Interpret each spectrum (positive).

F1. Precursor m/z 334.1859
- ++++ [> 70 %]: 215.128 [C11H19O4+]
- +++ [30–70 %]: 241.272, 115.075 [C6H11O2+], 113.060 [C6H9O2+], 101.060 [C5H9O2+], 99.044 [C5H7O2+], 97.065 [C6H9O+]
- ++ [10–30 %]: 316.224, 240.270, 169.087 [C9H13O3+], 157.086 [C8H13O3+], 131.071 [C6H11O3+], 123.081 [C8H11O+], 121.101 [C9H13+], 111.080 [C7H11O+], 95.086 [C7H11+], 92.057, 91.054 [C7H7+]
Identity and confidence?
Ion C15H28NO7+, likely [M+NH4]+ of C15H24O7; structure open. A better scan would help confirm this. (p = 0.75). tR 441 s.

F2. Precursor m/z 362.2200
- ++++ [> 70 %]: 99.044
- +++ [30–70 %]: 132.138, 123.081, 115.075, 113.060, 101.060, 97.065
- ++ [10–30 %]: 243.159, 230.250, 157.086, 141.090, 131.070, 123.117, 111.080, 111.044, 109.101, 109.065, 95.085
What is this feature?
Small ions: 157.086 C8H13O3+, 132.138 C7H18NO+, 131.070 C6H11O3+, 123.117 C9H15+, 115.075 C6H11O2+, 113.060 C6H9O2+, 111.080 C7H11O+, 109.101 C8H13+, 109.065 C7H9O+, 99.044 C5H7O2+, 97.065 C6H9O+, 95.085 C7H11+. No formula scored well. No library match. tR 442 s.

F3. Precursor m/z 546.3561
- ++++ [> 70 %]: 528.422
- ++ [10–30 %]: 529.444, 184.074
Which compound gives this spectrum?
Ion formula probably C28H53NO7P+. Much of the strong signal is not assigned to this ion. tR 445 s.

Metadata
Source: Homo sapiens
Acquired on: LTQ Velos ETD
Preparation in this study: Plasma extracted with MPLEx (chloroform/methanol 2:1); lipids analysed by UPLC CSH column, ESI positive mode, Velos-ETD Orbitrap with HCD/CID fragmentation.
Material: blood plasma
Method: LC-MS/MS lipidomics, positive mode
Study: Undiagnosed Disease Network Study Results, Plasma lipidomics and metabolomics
